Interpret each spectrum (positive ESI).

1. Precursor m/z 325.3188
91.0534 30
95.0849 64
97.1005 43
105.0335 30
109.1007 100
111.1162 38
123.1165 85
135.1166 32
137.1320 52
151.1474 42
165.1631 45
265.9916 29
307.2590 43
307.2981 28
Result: Best ion formula, uncertain: C20H41N2O+. It comes off at 1291 s.

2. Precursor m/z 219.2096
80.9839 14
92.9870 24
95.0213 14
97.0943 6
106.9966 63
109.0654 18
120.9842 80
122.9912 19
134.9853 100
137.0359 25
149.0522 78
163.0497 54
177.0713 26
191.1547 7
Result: The ion is C16H27+. A better scan would help confirm this. Much of the strong signal is not assigned to this ion. It comes off at 1306 s.

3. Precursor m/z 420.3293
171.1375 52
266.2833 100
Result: Fragments: 266.2833 C18H36N+, 171.1375 C10H19O2+. Best ion formula, uncertain: C22H46NO6+. It comes off at 1307 s.

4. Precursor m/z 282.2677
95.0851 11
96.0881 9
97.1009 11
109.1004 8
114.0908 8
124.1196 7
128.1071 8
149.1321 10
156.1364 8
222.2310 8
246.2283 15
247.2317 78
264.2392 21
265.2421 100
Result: Mass differences fit NH3 to 265.2421, H2O + NH3 to 247.2317. Best ion formula, uncertain: C18H34NO+. What was isolated is the M+2 isotope of that ion. It comes off at 1336 s.

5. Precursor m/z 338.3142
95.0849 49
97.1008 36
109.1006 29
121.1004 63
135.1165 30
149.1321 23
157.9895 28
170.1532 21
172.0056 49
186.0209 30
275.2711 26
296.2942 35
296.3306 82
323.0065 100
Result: Small ions: 135.1165 C10H15+, 121.1004 C9H13+, 109.1006 C8H13+, 97.1008 C7H13+, 95.0849 C7H11+. Formula: undetermined. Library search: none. It comes off at 1338 s.

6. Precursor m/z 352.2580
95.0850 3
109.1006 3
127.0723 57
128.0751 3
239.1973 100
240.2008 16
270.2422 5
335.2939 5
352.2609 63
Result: The ion is C22H35NNaO+. This ion alone may not settle the call. It comes off at 1346 s.

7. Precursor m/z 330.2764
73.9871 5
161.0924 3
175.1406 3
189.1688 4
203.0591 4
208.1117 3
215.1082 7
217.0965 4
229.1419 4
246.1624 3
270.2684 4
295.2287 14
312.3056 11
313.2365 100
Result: The ion is C22H36NO+. A better scan would help confirm this. Much of the strong signal is not assigned to this ion. It comes off at 1349 s.

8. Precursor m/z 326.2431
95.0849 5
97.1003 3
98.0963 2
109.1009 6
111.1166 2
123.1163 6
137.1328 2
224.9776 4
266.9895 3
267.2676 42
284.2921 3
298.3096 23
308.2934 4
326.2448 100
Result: Small ions: 123.1163 C9H15+, 111.1166 C8H15+, 109.1009 C8H13+, 97.1003 C7H13+, 95.0849 C7H11+. Formula: undetermined. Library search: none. It comes off at 1352 s.

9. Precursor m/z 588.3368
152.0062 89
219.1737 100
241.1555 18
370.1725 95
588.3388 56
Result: Peaks explained: 370.1725 C18H25N3NaO4+, 219.1737 C15H23O+, 152.0062 C3H3N3NaO3+. Likely CC(C)(C)c1cc(Cn2c(=O)[nH]c(=O)n(Cc3cc(C(C)(C)C)c(O)c(C(C)(C)C)c3)c2=O)cc(C(C)(C)C)c1O (C33H47N3O5, [M+Na]+). Class: Benzene and substituted derivatives. It comes off at 1360 s.
Possible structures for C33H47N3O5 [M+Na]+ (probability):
  CC(C)(C)c1cc(Cn2c(=O)[nH]c(=O)n(Cc3cc(C(C)(C)C)c(O)c(C(C)(C)C)c3)c2=O)cc(C(C)(C)C)c1O 0.75
  something else 0.25

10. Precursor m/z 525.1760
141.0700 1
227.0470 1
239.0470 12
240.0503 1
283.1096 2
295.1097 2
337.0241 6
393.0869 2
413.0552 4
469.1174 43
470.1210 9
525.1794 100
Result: Ion C25H35O8P2+, likely [M+H]+ of C25H34O8P2; structure open. It comes off at 1381 s.
Possible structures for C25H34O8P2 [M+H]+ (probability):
  CC(C)(C)c1ccc(OP2(=O)OCC3(CO2)COP(=O)(Oc2ccc(C(C)(C)C)cc2)OC3)cc1 (in silico) 0.12
  CC(C)(C)c1ccccc1OP1(=O)OCC2(CO1)COP(=O)(Oc1ccccc1C(C)(C)C)OC2 (in silico) 0.05
  something else 0.83

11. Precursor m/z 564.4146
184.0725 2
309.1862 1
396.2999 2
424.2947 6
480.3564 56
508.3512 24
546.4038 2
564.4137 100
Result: Best ion formula, uncertain: C35H54N3O3+. It comes off at 1432 s.

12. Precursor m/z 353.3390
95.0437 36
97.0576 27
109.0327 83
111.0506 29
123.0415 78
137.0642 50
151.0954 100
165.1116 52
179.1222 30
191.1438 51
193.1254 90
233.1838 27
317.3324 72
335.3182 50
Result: The ion is C23H45O2+. A better scan would help confirm this. Much of the strong signal is not assigned to this ion. It comes off at 1438 s.

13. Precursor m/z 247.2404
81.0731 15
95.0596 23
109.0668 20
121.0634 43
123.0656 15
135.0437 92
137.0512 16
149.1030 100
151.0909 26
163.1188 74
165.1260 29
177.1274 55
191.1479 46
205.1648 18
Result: The ion is C18H31+. A better scan would help confirm this. Much of the strong signal is not assigned to this ion. It comes off at 1461 s.

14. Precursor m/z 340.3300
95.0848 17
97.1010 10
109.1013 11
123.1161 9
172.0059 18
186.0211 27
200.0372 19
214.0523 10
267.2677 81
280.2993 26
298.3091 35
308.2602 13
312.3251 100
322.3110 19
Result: Small ions: 123.1161 C9H15+, 109.1013 C8H13+, 97.1010 C7H13+, 95.0848 C7H11+. Candidate ion formulas, none certain: C20H42N3O+, score 0.70. If right, neutral C20H41N3O, [M+H]+. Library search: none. It comes off at 1466 s.

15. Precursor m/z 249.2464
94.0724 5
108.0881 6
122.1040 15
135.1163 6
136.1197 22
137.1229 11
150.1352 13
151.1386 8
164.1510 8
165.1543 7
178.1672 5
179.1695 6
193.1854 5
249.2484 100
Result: Mass differences fit C4H8 to 193.1854. Formula: undetermined. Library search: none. It comes off at 1489 s.

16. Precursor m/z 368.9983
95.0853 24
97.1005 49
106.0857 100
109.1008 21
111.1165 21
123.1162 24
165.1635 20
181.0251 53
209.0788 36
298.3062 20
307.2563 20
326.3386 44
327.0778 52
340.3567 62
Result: Small ions: 123.1162 C9H15+, 111.1165 C8H15+, 106.0857 C4H12NO2+, 97.1005 C7H13+, 95.0853 C7H11+. Formula: undetermined. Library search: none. It comes off at 1504 s.

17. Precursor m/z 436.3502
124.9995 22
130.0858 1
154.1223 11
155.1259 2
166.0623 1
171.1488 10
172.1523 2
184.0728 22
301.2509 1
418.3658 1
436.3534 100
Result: Best ion formula, uncertain: C23H51NO4P+. A better scan would help confirm this. It comes off at 1505 s.
Possible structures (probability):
  2-[hydroxy(octadecoxy)phosphoryl]oxyethyl-trimethylazanium, CCCCCCCCCCCCCCCCCCOP(=O)([O-])OCC[N+](C)(C)C as [M+H]+ 0.26
  CCCCCCCCCCCCCCCCC(C)OP(=O)(O)OCC[N+](C)(C)C as [M+H]+ 0.03
  something else 0.71

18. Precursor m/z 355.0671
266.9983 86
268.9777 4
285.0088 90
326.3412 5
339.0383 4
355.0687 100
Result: Likely siloxane background ion. It comes off at 1532 s.

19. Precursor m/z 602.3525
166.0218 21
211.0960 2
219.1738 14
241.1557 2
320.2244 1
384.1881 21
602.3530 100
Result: Likely Cn1c(=O)n(Cc2cc(C(C)(C)C)c(O)c(C(C)(C)C)c2)c(=O)n(Cc2cc(C(C)(C)C)c(O)c(C(C)(C)C)c2)c1=O (C34H49N3O5, [M+Na]+). Class: Benzene and substituted derivatives. It comes off at 1539 s.
Possible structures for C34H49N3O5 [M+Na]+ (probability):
  Cn1c(=O)n(Cc2cc(C(C)(C)C)c(O)c(C(C)(C)C)c2)c(=O)n(Cc2cc(C(C)(C)C)c(O)c(C(C)(C)C)c2)c1=O 0.77
  something else 0.23

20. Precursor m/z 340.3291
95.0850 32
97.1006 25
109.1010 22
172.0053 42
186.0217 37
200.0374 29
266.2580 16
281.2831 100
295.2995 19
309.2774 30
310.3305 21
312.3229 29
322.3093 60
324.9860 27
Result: Small ions: 109.1010 C8H13+, 97.1006 C7H13+, 95.0850 C7H11+. Formula: undetermined. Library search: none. It comes off at 1544 s.

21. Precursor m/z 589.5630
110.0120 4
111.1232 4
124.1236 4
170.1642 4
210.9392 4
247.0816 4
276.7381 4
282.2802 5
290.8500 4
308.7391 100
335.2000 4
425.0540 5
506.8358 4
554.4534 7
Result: Best ion formula, uncertain: C38H73N2O2+. A better scan would help confirm this. Much of the strong signal is not assigned to this ion. It comes off at 1551 s.

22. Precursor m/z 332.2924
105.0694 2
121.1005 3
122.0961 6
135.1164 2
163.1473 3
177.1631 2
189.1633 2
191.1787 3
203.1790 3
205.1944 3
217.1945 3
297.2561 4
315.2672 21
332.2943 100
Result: Mass differences fit NH3 to 315.2672, H2O + NH3 to 297.2561. Tentatively the lipid FA 22:4 amide (C22H37NO, [M+H]+). It comes off at 1555 s.

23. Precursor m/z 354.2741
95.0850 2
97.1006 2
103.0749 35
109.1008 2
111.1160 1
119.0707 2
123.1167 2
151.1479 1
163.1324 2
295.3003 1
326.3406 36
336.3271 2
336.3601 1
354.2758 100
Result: Best ion formula, uncertain: C22H37NNaO+. This ion alone may not settle the call. It comes off at 1558 s.

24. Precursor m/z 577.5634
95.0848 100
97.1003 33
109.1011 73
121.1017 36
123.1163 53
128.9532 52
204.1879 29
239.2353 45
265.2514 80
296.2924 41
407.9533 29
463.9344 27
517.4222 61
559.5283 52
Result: Small ions: 123.1163 C9H15+, 109.1011 C8H13+, 95.0848 C7H11+. Candidate ion formulas, none certain: C37H73N2O2+, score 0.14. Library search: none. It comes off at 1562 s.

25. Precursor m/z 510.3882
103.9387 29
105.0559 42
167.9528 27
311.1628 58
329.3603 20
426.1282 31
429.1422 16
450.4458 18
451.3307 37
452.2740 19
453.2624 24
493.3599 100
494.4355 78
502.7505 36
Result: The ion is C26H57NO6P+. A better scan would help confirm this. It comes off at 1565 s.

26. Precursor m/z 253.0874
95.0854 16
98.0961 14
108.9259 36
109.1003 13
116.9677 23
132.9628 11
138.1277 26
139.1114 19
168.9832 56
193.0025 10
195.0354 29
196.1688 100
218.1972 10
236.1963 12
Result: Small ions: 139.1114 C9H15O+, 109.1003 C8H13+, 95.0854 C7H11+. Formula: undetermined. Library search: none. It comes off at 1571 s.

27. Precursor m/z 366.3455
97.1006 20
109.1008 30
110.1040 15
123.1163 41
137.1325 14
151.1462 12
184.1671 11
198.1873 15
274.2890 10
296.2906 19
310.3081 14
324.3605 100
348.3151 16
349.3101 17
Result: Small ions: 137.1325 C10H17+, 123.1163 C9H15+, 109.1008 C8H13+, 97.1006 C7H13+. Formula: undetermined. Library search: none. It comes off at 1572 s.

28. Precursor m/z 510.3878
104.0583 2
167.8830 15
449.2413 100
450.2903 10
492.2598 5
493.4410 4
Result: The ion is C26H57NO6P+. A better scan would help confirm this. Much of the strong signal is not assigned to this ion. It comes off at 1585 s.

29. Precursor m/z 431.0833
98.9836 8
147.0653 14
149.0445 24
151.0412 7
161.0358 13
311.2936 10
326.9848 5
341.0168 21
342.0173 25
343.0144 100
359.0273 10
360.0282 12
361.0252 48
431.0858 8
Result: Likely metal adduct ion. It comes off at 1649 s.

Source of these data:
Sample origin: Homo sapiens
Acquired on: LTQ Orbitrap Velos
Material: Calu-3 2B4 cells
Method: lipidomics, positive mode
Treatment: mock infection
Time: 7 hours
Study: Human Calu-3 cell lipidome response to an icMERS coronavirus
